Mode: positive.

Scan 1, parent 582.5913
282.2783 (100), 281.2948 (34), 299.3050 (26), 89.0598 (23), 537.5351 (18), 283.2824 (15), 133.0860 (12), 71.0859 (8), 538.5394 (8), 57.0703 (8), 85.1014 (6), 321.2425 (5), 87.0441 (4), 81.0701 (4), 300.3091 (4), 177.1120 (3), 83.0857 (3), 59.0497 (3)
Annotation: Ion formula probably C36H76N3O2+. (p = 0.58). It comes off at 5.5 min.
Fragment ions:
57.0703 = C4H9+
71.0859 = C5H11+
81.0701 = C6H9+
85.1014 = C6H13+
87.0441 = C4H7O2+
281.2948 = C18H37N2+
282.2783 = C18H36NO+
299.3050 = C18H39N2O+
537.5351 = C34H69N2O2+ (C2H7N lost)
Structure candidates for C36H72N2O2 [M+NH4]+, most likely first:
N-[2-(hexadecanoylamino)ethyl]octadecanamide, CCCCCCCCCCCCCCCCCC(=O)NCCNC(=O)CCCCCCCCCCCCCCC (0.16)
other (0.84)

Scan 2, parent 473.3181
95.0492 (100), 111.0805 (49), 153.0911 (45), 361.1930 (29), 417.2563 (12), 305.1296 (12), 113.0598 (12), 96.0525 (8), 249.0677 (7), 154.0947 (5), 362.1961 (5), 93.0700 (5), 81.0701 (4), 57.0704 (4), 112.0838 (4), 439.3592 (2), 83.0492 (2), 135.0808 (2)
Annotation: The ion is C29H46O3P+. A better scan would help confirm this. It comes off at 5.7 min.

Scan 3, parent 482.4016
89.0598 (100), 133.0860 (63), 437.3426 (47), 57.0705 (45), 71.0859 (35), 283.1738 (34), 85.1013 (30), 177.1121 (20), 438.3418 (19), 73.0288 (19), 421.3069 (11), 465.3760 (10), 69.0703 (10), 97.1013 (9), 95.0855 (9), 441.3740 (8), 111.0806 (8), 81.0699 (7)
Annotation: Ion C25H56NO7+, likely [M+NH4]+ of C25H52O7; structure open. Likely class: Organooxygen compounds. A better scan would help confirm this. (p = 0.83). It comes off at 5.6 min.
Fragment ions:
57.0705 = C4H9+
69.0703 = C5H9+
71.0859 = C5H11+
73.0288 = C3H5O2+
81.0699 = C6H9+
85.1013 = C6H13+
95.0855 = C7H11+
97.1013 = C7H13+
111.0806 = C7H11O+
283.1738 = C12H27O7+
438.3418 = C22H48NO7+ (C3H8 lost)
465.3760 = C25H53O7+ (NH3 lost)
Structure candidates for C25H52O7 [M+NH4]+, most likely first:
CCCCCCCCCCCCCOCCOCCOCCOCCOCCOCCO (0.39)
other (0.61)

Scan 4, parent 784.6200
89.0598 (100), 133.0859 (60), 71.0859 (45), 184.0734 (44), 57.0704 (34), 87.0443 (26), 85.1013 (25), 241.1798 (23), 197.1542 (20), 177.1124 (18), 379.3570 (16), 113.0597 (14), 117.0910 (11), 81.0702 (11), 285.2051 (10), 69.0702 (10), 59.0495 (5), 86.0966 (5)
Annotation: Small ions: 89.0598 C4H9O2+, 87.0443 C4H7O2+, 85.1013 C6H13+, 81.0702 C6H9+, 71.0859 C5H11+, 69.0702 C5H9+, 59.0495 C3H7O+, 57.0704 C4H9+. It comes off at 5.6 min.

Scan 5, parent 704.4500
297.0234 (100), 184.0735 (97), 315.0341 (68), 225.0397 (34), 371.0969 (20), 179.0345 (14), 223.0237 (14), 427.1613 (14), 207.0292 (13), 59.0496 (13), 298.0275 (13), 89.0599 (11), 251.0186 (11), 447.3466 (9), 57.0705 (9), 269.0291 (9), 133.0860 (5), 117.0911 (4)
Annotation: Small ions: 89.0599 C4H9O2+, 59.0496 C3H7O+, 57.0705 C4H9+. Formula candidates: C36H67NO10P+ (score 0.22, explains 100%). It comes off at 5.6 min.

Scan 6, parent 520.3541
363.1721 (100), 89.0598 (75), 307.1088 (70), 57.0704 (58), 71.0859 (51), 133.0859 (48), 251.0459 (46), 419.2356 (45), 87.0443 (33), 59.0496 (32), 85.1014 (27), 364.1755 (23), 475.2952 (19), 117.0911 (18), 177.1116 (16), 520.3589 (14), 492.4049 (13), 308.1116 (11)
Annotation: Ion C30H51NO4P+, likely [M+NH4]+ of C30H47O4P; structure open. (p = 0.75). It comes off at 5.5 min.
Fragment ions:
57.0704 = C4H9+
59.0496 = C3H7O+
71.0859 = C5H11+
85.1014 = C6H13+
251.0459 = C12H12O4P+
307.1088 = C16H20O4P+
363.1721 = C20H28O4P+
419.2356 = C24H36O4P+
475.2952 = C28H44O4P+ (C2H7N lost)
520.3589 = precursor
Structure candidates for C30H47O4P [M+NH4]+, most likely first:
bis(2,4-ditert-butylphenyl) ethyl phosphate, CCOP(=O)(Oc1ccc(C(C)(C)C)cc1C(C)(C)C)Oc1ccc(C(C)(C)C)cc1C(C)(C)C (0.45)
other (0.55)

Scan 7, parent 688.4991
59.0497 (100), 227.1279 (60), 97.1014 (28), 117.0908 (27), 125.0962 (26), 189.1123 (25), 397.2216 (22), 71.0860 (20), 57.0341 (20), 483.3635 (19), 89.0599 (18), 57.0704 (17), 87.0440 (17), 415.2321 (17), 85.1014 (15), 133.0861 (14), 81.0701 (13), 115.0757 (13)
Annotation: Ion formula probably C37H70NO10+. It comes off at 5.6 min.
Fragment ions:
57.0341 = C3H5O+
57.0704 = C4H9+
59.0497 = C3H7O+
71.0860 = C5H11+
81.0701 = C6H9+
85.1014 = C6H13+
87.0440 = C4H7O2+
97.1014 = C7H13+
115.0757 = C6H11O2+
117.0908 = C6H13O2+
125.0962 = C8H13O+
189.1123 = C9H17O4+
227.1279 = C12H19O4+
415.2321 = C21H35O8+

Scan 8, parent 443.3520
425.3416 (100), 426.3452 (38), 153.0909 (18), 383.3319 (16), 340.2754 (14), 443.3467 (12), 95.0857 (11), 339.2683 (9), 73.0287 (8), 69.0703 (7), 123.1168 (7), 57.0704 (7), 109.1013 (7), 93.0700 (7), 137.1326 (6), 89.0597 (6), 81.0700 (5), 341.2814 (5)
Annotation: Ion C29H47O3+, likely [M+H]+ of C29H46O3; structure open. (p = 0.82). It comes off at 5.5 min.
Fragment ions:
57.0704 = C4H9+
69.0703 = C5H9+
73.0287 = C3H5O2+
81.0700 = C6H9+
93.0700 = C7H9+
95.0857 = C7H11+
109.1013 = C8H13+
123.1168 = C9H15+
137.1326 = C10H17+
153.0909 = C9H13O2+
339.2683 = C24H35O+
340.2754 = C24H36O+•
383.3319 = C27H43O+ (C2H4O2 lost)
425.3416 = C29H45O2+ (H2O lost)
Structure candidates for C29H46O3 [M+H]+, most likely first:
7-Oxocholesteryl acetate, CC(=O)OC1CCC2(C)C(=CC(=O)C3C2CCC2(C)C(C(C)CCCC(C)C)CCC32)C1 (0.24)
CC(=O)C1(O)CCC2(C)C(=CC(=O)C3C2CCC2(C)C(C(C)CCCC(C)C)CCC32)C1 (0.04)
other (0.72)

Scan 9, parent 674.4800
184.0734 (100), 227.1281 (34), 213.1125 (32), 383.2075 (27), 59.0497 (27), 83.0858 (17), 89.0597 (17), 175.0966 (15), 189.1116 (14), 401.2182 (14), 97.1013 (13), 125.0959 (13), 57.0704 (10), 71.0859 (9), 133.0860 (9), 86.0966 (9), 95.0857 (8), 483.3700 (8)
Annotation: Small ions: 97.1013 C7H13+, 95.0857 C7H11+, 89.0597 C4H9O2+, 86.0966 C5H12N+, 83.0858 C6H11+, 71.0859 C5H11+, 59.0497 C3H7O+, 57.0704 C4H9+. Formula candidates: C36H69NO8P+ (score 0.09, explains 100%). It comes off at 5.5 min.

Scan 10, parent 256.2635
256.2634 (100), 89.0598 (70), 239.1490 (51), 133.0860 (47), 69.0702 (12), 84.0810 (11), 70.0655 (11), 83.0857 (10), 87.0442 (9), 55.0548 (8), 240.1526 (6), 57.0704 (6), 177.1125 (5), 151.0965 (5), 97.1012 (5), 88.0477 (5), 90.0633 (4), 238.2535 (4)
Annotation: Ion formula probably C16H34NO+. A better scan would help confirm this. Much of the strong signal is not assigned to this ion. It comes off at 5.5 min.

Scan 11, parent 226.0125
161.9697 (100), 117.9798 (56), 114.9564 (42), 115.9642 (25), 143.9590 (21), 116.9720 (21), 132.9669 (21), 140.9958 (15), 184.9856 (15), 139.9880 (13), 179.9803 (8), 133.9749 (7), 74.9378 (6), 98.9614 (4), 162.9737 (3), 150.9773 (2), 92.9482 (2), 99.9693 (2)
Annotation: Likely inorganic or metal-containing ion. (p = 0.80). It comes off at 5.7 min.

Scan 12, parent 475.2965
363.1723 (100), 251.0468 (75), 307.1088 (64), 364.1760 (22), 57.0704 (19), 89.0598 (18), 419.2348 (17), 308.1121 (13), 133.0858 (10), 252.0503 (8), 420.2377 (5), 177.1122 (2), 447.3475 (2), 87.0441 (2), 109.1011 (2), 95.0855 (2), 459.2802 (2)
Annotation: Ion C28H44O4P+, likely [M+H]+ of C28H43O4P; structure open. Likely class: Organic phosphoric acids and derivatives. (p = 0.89). It comes off at 5.5 min.
Fragment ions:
57.0704 = C4H9+
251.0468 = C12H12O4P+
307.1088 = C16H20O4P+
363.1723 = C20H28O4P+
419.2348 = C24H36O4P+ (C4H8 lost)
Structure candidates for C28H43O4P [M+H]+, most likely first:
bis(2,4-ditert-butylphenyl) hydrogen phosphate, CC(C)(C)c1ccc(OP(=O)(O)Oc2ccc(C(C)(C)C)cc2C(C)(C)C)c(C(C)(C)C)c1 (0.30)
bis(2,6-ditert-butylphenyl) hydrogen phosphate, CC(C)(C)c1cccc(C(C)(C)C)c1OP(=O)(O)Oc1c(C(C)(C)C)cccc1C(C)(C)C (0.07)
CC(C)(C)CC(C)(C)c1ccc(OP(=O)(O)Oc2ccc(C(C)(C)CC(C)(C)C)cc2)cc1 (0.04)
bis(3,5-ditert-butylphenyl) hydrogen phosphate, CC(C)(C)c1cc(OP(=O)(O)Oc2cc(C(C)(C)C)cc(C(C)(C)C)c2)cc(C(C)(C)C)c1 (0.03)
other (0.56)

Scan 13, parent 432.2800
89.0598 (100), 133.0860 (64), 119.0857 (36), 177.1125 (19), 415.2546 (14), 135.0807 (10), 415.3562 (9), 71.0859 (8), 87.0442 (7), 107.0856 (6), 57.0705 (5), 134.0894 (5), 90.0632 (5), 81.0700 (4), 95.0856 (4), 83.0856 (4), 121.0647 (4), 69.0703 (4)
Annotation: [M+NH4]+ of C18H38O10, probably Nonaethylene glycol, OCCOCCOCCOCCOCCOCCOCCOCCOCCO. Likely class: Organooxygen compounds. (p = 0.88). It comes off at 5.6 min.
Fragment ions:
57.0705 = C4H9+
71.0859 = C5H11+
81.0700 = C6H9+
83.0856 = C6H11+
87.0442 = C4H7O2+
89.0598 = C4H9O2+
95.0856 = C7H11+
107.0856 = C8H11+
119.0857 = C9H11+
133.0860 = C6H13O3+
135.0807 = C9H11O+
177.1125 = C8H17O4+
415.2546 = C18H39O10+ (NH3 lost)
Structure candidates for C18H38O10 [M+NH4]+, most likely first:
Nonaethylene glycol, OCCOCCOCCOCCOCCOCCOCCOCCOCCO (0.88)
other (0.12)

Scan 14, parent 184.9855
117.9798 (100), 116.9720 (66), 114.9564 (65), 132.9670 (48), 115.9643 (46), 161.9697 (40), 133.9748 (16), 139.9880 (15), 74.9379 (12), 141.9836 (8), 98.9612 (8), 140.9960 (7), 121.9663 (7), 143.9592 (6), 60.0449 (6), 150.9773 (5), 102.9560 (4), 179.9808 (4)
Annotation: Likely inorganic or metal-containing ion. (p = 0.80). It comes off at 5.6 min.

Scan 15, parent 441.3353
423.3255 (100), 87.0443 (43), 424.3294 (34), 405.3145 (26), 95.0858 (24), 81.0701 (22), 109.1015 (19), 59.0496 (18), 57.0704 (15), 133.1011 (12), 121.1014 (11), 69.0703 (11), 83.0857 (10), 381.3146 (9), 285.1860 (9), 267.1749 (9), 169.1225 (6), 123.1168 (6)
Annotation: Ion C29H45O3+, likely [M+H]+ of C29H44O3; structure open. (p = 0.83). It comes off at 5.5 min.
Fragment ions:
57.0704 = C4H9+
59.0496 = C3H7O+
69.0703 = C5H9+
81.0701 = C6H9+
83.0857 = C6H11+
87.0443 = C4H7O2+
95.0858 = C7H11+
109.1015 = C8H13+
121.1014 = C9H13+
123.1168 = C9H15+
133.1011 = C10H13+
169.1225 = C10H17O2+
267.1749 = C19H23O+
285.1860 = C19H25O2+
381.3146 = C27H41O+ (C2H4O2 lost)
405.3145 = C29H41O+ (2 H2O lost)
423.3255 = C29H43O2+ (H2O lost)

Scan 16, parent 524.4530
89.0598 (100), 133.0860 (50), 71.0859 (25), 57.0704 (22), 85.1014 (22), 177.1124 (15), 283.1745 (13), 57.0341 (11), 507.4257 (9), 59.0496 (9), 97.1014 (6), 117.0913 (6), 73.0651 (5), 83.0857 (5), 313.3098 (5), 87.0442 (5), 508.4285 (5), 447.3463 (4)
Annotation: Tentatively CCCCCCCCCCCCCCCCOCCOCCOCCOCCOCCOCCO or a related isomer (C28H58O7, [M+NH4]+). Likely class: Organooxygen compounds. (p = 0.64). It comes off at 5.5 min.
Fragment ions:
57.0341 = C3H5O+
57.0704 = C4H9+
59.0496 = C3H7O+
71.0859 = C5H11+
73.0651 = C4H9O+
83.0857 = C6H11+
85.1014 = C6H13+
87.0442 = C4H7O2+
97.1014 = C7H13+
117.0913 = C6H13O2+
283.1745 = C12H27O7+
507.4257 = C28H59O7+ (NH3 lost)
Structure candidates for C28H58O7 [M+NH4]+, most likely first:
CCCCCCCCCCCCCCCCOCCOCCOCCOCCOCCOCCO (0.64)
other (0.36)

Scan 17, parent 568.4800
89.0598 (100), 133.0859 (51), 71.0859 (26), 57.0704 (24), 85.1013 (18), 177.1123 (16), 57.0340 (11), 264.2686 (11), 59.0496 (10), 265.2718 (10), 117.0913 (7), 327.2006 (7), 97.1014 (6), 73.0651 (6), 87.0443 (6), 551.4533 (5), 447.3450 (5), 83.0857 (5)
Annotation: Tentatively CCCCCCCCCCCCCCCCOCCOCCOCCOCCOCCOCCOCCO or a related isomer (C30H62O8, [M+NH4]+). (p = 0.64). It comes off at 5.5 min.
Fragment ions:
57.0340 = C3H5O+
57.0704 = C4H9+
59.0496 = C3H7O+
71.0859 = C5H11+
73.0651 = C4H9O+
83.0857 = C6H11+
85.1013 = C6H13+
87.0443 = C4H7O2+
97.1014 = C7H13+
117.0913 = C6H13O2+
264.2686 = C18H34N+
327.2006 = C14H31O8+
551.4533 = C30H63O8+ (NH3 lost)
Structure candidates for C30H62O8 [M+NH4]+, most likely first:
CCCCCCCCCCCCCCCCOCCOCCOCCOCCOCCOCCOCCO (0.64)
other (0.36)

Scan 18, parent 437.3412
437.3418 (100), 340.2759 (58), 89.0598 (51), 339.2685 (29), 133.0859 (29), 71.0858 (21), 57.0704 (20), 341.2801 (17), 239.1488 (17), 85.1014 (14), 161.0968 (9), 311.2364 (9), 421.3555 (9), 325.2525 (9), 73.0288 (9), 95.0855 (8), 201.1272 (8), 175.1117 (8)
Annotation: Ion formula probably C30H45O2+. This ion alone may not settle the call. (p = 0.79). It comes off at 5.5 min.
Fragment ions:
57.0704 = C4H9+
71.0858 = C5H11+
73.0288 = C3H5O2+
85.1014 = C6H13+
95.0855 = C7H11+
161.0968 = C11H13O+
175.1117 = C12H15O+
201.1272 = C14H17O+
311.2364 = C22H31O+
325.2525 = C23H33O+
339.2685 = C24H35O+ (C6H10O lost)
340.2759 = C24H36O+•
437.3418 = precursor

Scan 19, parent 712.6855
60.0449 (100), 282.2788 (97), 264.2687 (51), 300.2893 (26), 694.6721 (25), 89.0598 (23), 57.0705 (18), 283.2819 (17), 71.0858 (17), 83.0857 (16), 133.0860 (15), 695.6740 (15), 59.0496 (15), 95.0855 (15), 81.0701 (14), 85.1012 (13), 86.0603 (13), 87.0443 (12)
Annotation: Ion C44H90NO5+, likely [M+H]+ of C44H89NO5; structure open. A better scan would help confirm this. (p = 0.70). It comes off at 5.7 min.
Fragment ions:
57.0705 = C4H9+
59.0496 = C3H7O+
60.0449 = C2H6NO+
71.0858 = C5H11+
81.0701 = C6H9+
83.0857 = C6H11+
85.1012 = C6H13+
86.0603 = C4H8NO+
87.0443 = C4H7O2+
95.0855 = C7H11+
264.2687 = C18H34N+
282.2788 = C18H36NO+
300.2893 = C18H38NO2+
694.6721 = C44H88NO4+ (H2O lost)

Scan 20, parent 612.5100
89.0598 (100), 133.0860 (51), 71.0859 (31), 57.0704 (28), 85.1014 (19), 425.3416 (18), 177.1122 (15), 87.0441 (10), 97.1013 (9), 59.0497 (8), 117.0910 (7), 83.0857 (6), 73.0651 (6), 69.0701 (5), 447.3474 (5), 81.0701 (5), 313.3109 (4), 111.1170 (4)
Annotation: Ion C32H70NO9+, likely [M+NH4]+ of C32H66O9; structure open. (p = 0.85). It comes off at 5.5 min.
Fragment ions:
57.0704 = C4H9+
59.0497 = C3H7O+
69.0701 = C5H9+
71.0859 = C5H11+
73.0651 = C4H9O+
81.0701 = C6H9+
83.0857 = C6H11+
85.1014 = C6H13+
87.0441 = C4H7O2+
97.1013 = C7H13+
117.0910 = C6H13O2+
313.3109 = C20H41O2+
Structure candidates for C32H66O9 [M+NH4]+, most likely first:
CCCCCCCCCCCCCCCCOCCOCCOCCOCCOCCOCCOCCOCCO (0.47)
other (0.53)

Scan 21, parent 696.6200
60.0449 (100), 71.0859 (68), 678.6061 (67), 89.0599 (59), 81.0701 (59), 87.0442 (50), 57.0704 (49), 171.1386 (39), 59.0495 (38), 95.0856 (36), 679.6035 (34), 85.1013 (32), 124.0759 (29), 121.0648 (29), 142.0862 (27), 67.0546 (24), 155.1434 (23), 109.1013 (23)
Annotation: Small ions: 109.1013 C8H13+, 95.0856 C7H11+, 89.0599 C4H9O2+, 87.0442 C4H7O2+, 85.1013 C6H13+, 81.0701 C6H9+, 71.0859 C5H11+, 67.0546 C5H7+, 60.0449 C2H6NO+, 59.0495 C3H7O+, 57.0704 C4H9+. It comes off at 5.7 min.

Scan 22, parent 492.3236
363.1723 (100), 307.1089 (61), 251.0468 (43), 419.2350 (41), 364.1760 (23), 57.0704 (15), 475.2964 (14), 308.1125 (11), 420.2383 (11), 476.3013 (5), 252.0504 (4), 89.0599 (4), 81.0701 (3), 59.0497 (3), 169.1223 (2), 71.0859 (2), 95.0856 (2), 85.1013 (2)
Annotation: Tentatively bis(2,4-ditert-butylphenyl) hydrogen phosphate, CC(C)(C)c1ccc(OP(=O)(O)Oc2ccc(C(C)(C)C)cc2C(C)(C)C)c(C(C)(C)C)c1 (C28H43O4P, [M+NH4]+). (p = 0.64). It comes off at 5.5 min.
Fragment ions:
57.0704 = C4H9+
251.0468 = C12H12O4P+
307.1089 = C16H20O4P+
363.1723 = C20H28O4P+
419.2350 = C24H36O4P+ (C4H11N lost)
475.2964 = C28H44O4P+ (NH3 lost)
Structure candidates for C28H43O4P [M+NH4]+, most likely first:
bis(2,4-ditert-butylphenyl) hydrogen phosphate, CC(C)(C)c1ccc(OP(=O)(O)Oc2ccc(C(C)(C)C)cc2C(C)(C)C)c(C(C)(C)C)c1 (0.64)
bis(2,6-ditert-butylphenyl) hydrogen phosphate, CC(C)(C)c1cccc(C(C)(C)C)c1OP(=O)(O)Oc1c(C(C)(C)C)cccc1C(C)(C)C (0.04)
bis(3,5-ditert-butylphenyl) hydrogen phosphate, CC(C)(C)c1cc(OP(=O)(O)Oc2cc(C(C)(C)C)cc(C(C)(C)C)c2)cc(C(C)(C)C)c1 (0.03)
other (0.29)

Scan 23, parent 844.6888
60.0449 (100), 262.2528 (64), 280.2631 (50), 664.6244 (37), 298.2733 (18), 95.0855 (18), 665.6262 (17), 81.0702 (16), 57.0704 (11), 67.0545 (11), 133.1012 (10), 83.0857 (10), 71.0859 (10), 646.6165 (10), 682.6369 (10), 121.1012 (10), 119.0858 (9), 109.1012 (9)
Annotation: Tentatively the lipid HexCer 42:1;O4 (C48H93NO10, [M+H]+). (p = 0.63). It comes off at 5.7 min.
Fragment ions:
57.0704 = C4H9+
60.0449 = C2H6NO+
67.0545 = C5H7+
71.0859 = C5H11+
81.0702 = C6H9+
83.0857 = C6H11+
95.0855 = C7H11+
109.1012 = C8H13+
119.0858 = C9H11+
121.1012 = C9H13+
133.1012 = C10H13+
262.2528 = C18H32N+
280.2631 = C18H34NO+
298.2733 = C18H36NO2+
646.6165 = C42H80NO3+
664.6244 = C42H82NO4+
682.6369 = C42H84NO5+

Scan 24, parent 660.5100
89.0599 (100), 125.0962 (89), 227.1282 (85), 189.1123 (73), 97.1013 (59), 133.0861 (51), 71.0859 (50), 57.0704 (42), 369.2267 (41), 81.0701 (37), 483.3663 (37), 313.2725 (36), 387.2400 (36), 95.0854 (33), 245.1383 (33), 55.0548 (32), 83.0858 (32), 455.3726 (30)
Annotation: Ion formula probably C36H70NO9+. A better scan would help confirm this. (p = 0.51). It comes off at 5.6 min.
Fragment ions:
55.0548 = C4H7+
57.0704 = C4H9+
71.0859 = C5H11+
81.0701 = C6H9+
83.0858 = C6H11+
95.0854 = C7H11+
97.1013 = C7H13+
125.0962 = C8H13O+
189.1123 = C9H17O4+
227.1282 = C12H19O4+
245.1383 = C12H21O5+
313.2725 = C19H37O3+
387.2400 = C20H35O7+
455.3726 = C27H51O5+
483.3663 = C28H51O6+

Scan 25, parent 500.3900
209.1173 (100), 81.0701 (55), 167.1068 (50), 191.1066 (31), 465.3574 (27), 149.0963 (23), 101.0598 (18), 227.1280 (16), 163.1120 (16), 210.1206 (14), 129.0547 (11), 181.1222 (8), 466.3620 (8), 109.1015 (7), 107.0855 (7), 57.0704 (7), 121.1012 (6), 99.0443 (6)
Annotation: Ion formula probably C28H54NO6+. A better scan would help confirm this. (p = 0.63). It comes off at 5.5 min.
Fragment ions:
57.0704 = C4H9+
81.0701 = C6H9+
99.0443 = C5H7O2+
101.0598 = C5H9O2+
107.0855 = C8H11+
109.1015 = C8H13+
121.1012 = C9H13+
129.0547 = C6H9O3+
149.0963 = C10H13O+
163.1120 = C11H15O+
167.1068 = C10H15O2+
181.1222 = C11H17O2+
191.1066 = C12H15O2+
209.1173 = C12H17O3+
227.1280 = C12H19O4+
465.3574 = C28H49O5+ (H2O + NH3 lost)

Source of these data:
Organism or sample type: Homo sapiens
Instrument: Q Exactive
Method: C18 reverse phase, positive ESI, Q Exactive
Material: feces
Extract: ethanol-water (9:1)
Time: day 3
